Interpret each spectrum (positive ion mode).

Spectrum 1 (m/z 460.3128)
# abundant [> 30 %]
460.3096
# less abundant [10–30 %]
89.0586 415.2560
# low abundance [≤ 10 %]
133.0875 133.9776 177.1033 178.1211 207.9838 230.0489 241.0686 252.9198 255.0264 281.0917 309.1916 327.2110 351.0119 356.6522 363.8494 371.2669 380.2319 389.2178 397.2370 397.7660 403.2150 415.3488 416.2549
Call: Losses from the precursor: C2H7N to 415.2560. By mass alone: 89.0586 C4H9O2+. Often a marker: 89.0586 (polyethylene glycol unit); isomers are possible. RT 157 s.

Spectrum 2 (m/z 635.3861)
# abundant [> 30 %]
89.0602 [C4H9O2+ from *CCOCCO] 133.0857 [C6H13O3+ from *CCOCCOCCO] 635.3857 [C28H59O15+ (precursor)]
# less abundant [10–30 %]
177.0905 [C11H13O2+] 177.1109 [C8H17O4+ from *CCOCCOCCOCCO] 221.1353 307.1732 [C14H27O7+] 309.1928 397.2435 [C18H37O9+ from *CCOCCOCCOCCOCCOCCOCCOCCOCCO]
# low abundance [≤ 10 %]
134.0917 178.1142 223.1507 258.8323 283.1760 [C12H27O7+ from *OCCOCCOCCOCCOCCOCCO] 288.0911 357.8696 390.0385 398.2484 407.2895 441.2697 [C20H41O10+ from *CCOCCOCCOCCOCCOCCOCCOCCOCCOCCO] 443.8530 446.8309 467.7557 504.3190 511.7353 529.3280 547.2430 547.3538 576.3499 591.3597 [C26H55O14+] 593.4466 602.7471 614.1931 616.0705 618.3651 632.1592
Call: Likely HO-PEG14-OH, OCCOCCOCCOCCOCCOCCOCCOCCOCCOCCOCCOCCOCCOCCO (C28H58O15, [M+H]+). Likely class: Organooxygen compounds. RT 182 s.
Chance of each structure for C28H58O15 [M+H]+: HO-PEG14-OH, OCCOCCOCCOCCOCCOCCOCCOCCOCCOCCOCCOCCOCCOCCO, p=83%; none of these, p=17%

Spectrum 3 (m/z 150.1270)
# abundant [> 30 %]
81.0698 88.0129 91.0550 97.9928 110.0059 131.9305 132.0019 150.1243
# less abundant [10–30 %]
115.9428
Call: Tentative composition C10H16N+. A better scan would help confirm this. RT 134 s.

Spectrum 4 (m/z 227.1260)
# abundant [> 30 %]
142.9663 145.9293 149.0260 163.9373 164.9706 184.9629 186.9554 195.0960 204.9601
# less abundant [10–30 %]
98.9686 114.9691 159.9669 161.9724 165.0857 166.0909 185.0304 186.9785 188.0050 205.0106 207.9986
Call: Tentative composition C8H15N6O2+. May be an in-source fragment. Some main peaks are unassigned, so the spectrum may be mixed. RT 142 s.

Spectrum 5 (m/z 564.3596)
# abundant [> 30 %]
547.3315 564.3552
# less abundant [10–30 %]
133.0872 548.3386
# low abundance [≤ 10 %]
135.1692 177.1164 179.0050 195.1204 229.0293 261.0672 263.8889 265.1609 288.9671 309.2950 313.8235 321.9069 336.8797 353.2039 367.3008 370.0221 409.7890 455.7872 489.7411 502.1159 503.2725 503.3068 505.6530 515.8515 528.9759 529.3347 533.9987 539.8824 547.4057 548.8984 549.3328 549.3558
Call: Tentatively dodecaethylene glycol, OCCOCCOCCOCCOCCOCCOCCOCCOCCOCCOCCOCCO or a related isomer (C24H50O13, [M+NH4]+). RT 170 s.

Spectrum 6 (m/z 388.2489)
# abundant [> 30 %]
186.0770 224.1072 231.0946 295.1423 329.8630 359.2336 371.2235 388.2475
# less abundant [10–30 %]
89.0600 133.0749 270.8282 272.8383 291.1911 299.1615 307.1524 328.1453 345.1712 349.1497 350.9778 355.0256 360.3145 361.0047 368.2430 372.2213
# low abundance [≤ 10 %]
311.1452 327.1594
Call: Losses from the precursor: HF to 368.2430. By mass alone: 89.0600 C4H9O2+. Often a marker: 89.0600 (polyethylene glycol unit); isomers are possible. RT 139 s.

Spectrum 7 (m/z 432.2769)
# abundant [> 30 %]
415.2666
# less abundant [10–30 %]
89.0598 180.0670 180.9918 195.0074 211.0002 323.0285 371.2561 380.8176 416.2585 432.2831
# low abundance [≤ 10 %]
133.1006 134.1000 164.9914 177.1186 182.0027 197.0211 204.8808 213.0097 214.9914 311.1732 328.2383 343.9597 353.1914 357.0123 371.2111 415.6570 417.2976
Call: By mass alone: 133.1006 C10H13+, 89.0598 C4H9O2+. RT 153 s.

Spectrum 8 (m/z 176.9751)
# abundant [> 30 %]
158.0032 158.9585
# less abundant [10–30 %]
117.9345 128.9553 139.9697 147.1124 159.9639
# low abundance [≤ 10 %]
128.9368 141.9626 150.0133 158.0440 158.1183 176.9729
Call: Unassigned. RT 70 s.

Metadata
Organism or sample type: Homo sapiens
Mass spectrometer: maXis
Extract: methanol-water (4:1)
Dentition stage: Mixed
Method: C18 reverse phase, ESI positive, maXis
Material: saliva
Clinical group: severe dental caries
Data set: Children Saliva
Accession: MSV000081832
